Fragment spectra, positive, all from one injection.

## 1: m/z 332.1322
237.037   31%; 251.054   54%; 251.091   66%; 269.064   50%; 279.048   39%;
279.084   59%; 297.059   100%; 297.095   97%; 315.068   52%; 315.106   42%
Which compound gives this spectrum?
Not annotated. tR 1.7 min.

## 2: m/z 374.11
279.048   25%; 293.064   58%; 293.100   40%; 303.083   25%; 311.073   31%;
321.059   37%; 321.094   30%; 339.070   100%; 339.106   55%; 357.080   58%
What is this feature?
Reads as metal adduct ion. (p = 0.52). tR 1.7 min.

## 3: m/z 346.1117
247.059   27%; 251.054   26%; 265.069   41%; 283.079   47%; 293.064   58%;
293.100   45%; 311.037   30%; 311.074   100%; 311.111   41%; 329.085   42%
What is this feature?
Not annotated. tR 1.5 min.

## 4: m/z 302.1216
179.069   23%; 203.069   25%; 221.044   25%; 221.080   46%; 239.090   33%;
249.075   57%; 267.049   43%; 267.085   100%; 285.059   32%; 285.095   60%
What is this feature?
No confident match or formula. tR 1.7 min.

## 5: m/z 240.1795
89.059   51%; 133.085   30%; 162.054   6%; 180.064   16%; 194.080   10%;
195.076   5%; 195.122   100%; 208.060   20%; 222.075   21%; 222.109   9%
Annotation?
No confident match or formula. tR 1.7 min.

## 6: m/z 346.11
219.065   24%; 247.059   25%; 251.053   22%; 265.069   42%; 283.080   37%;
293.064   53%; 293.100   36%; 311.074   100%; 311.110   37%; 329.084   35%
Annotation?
Unknown. tR 1.7 min.

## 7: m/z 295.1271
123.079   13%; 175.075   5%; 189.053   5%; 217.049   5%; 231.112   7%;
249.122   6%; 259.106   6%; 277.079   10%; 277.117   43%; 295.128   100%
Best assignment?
Unassigned. tR 1.7 min.

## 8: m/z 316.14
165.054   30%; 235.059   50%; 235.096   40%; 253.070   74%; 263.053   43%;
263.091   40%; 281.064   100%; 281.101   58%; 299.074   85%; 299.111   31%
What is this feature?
Reads as calcium adduct ion (CaC11H27NO5Na+). (p = 0.64). tR 1.5 min.

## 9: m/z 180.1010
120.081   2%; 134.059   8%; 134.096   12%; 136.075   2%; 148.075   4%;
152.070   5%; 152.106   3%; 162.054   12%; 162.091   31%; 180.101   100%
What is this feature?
Fragments with one fitting formula: 152.106 C9H14NO+, 152.070 C8H10NO2+, 136.075 C8H10NO+, 134.096 C9H12N+, 120.081 C8H10N+. tR 1.5 min.

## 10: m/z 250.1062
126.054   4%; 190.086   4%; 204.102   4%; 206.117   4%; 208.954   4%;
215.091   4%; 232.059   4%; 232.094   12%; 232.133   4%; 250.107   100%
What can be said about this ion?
Fragments with one fitting formula: 126.054 C6H8NO2+. tR 1.6 min.

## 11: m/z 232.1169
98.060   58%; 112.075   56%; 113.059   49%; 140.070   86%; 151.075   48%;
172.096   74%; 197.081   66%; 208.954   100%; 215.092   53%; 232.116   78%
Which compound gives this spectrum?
Fragments with one fitting formula: 172.096 C8H14NO3+, 140.070 C7H10NO2+, 113.059 C6H9O2+, 112.075 C6H10NO+, 98.060 C5H8NO+. tR 1.6 min.

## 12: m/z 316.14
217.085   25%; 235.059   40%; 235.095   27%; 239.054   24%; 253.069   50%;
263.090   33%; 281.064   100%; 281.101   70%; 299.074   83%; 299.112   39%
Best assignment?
Reads as calcium adduct ion (CaC11H27NO5Na+). (p = 0.64). tR 1.7 min.

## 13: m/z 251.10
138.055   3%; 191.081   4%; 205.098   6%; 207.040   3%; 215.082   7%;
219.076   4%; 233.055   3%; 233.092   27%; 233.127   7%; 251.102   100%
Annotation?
Fragments with one fitting formula: 138.055 C7H8NO2+. tR 1.7 min.

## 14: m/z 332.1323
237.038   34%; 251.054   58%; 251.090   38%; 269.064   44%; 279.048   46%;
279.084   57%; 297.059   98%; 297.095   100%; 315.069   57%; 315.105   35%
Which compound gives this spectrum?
Not annotated. tR 1.6 min.

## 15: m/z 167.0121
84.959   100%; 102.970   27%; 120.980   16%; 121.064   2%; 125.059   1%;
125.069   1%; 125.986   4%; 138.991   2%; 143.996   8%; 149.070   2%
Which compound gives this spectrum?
Reads as inorganic or metal-containing ion. (p = 0.80). tR 1.7 min.

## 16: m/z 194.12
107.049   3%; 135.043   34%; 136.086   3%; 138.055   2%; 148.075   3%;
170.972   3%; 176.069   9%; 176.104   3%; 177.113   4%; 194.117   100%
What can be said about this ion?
Unassigned. tR 1.5 min.

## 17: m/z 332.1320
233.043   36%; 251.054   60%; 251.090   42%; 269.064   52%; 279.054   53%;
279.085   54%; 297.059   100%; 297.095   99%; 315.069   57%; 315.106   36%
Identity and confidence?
No confident match or formula. tR 1.5 min.

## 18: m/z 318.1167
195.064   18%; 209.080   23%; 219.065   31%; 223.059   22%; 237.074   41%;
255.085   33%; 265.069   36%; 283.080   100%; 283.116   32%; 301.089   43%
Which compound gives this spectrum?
Unknown. tR 1.8 min.

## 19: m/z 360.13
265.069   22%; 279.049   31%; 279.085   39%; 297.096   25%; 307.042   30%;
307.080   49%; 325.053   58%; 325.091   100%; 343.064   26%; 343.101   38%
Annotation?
Unassigned. tR 1.5 min.

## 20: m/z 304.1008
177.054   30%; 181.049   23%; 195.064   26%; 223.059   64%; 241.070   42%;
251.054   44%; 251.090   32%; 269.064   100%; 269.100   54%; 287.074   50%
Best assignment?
Unknown. tR 1.5 min.

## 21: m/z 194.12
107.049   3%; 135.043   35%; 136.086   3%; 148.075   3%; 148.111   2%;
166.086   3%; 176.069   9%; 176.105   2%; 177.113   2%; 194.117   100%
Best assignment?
Unknown. tR 1.7 min.

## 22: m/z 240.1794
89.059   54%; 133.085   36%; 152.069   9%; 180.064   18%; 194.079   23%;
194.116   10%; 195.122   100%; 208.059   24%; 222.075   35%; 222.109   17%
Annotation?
No confident match or formula. tR 1.6 min.

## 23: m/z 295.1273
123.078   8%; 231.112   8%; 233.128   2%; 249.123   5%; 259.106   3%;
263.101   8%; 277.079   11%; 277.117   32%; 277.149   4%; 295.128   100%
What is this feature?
No confident match or formula. tR 1.6 min.

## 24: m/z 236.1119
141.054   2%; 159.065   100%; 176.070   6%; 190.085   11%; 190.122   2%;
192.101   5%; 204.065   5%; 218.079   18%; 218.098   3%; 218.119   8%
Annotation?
Fragments with one fitting formula: 159.065 C7H11O4+. tR 1.7 min.

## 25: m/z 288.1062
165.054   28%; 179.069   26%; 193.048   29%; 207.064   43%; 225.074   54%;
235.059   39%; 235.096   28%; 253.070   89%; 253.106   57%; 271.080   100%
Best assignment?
Unassigned. tR 1.7 min.

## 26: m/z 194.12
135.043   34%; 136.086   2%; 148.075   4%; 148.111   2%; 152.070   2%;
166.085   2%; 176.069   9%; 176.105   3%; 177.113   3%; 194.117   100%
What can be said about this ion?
Unassigned. tR 1.6 min.

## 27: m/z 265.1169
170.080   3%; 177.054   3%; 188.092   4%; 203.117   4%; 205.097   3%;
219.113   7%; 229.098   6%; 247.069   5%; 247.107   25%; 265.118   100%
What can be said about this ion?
Fragments with one fitting formula: 170.080 C8H12NO3+. tR 1.5 min.

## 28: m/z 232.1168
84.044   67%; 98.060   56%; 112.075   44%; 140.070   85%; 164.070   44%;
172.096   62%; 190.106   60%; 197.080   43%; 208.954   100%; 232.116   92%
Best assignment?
Fragments with one fitting formula: 172.096 C8H14NO3+, 140.070 C7H10NO2+, 112.075 C6H10NO+, 98.060 C5H8NO+, 84.044 C4H6NO+. Often a marker: 84.044 (glutamate or glutamine fragment); isomers are possible. tR 1.5 min.

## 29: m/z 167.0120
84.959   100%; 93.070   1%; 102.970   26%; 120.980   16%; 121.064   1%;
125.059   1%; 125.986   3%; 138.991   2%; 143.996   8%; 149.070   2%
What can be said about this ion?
Reads as inorganic or metal-containing ion. (p = 0.80). tR 1.8 min.

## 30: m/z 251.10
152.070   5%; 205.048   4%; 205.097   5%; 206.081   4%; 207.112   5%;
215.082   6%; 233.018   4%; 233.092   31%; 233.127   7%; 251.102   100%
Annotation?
Fragments with one fitting formula: 152.070 C8H10NO2+. tR 1.5 min.

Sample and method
Source given for the study: environmental samples
MS platform: Q Exactive
Preparation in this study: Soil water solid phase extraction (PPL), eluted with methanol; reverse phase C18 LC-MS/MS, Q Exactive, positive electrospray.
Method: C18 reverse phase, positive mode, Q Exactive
Extract: solid phase extraction (PPL), methanol
Material: soil dissolved organic matter
Data set: Soil DOM
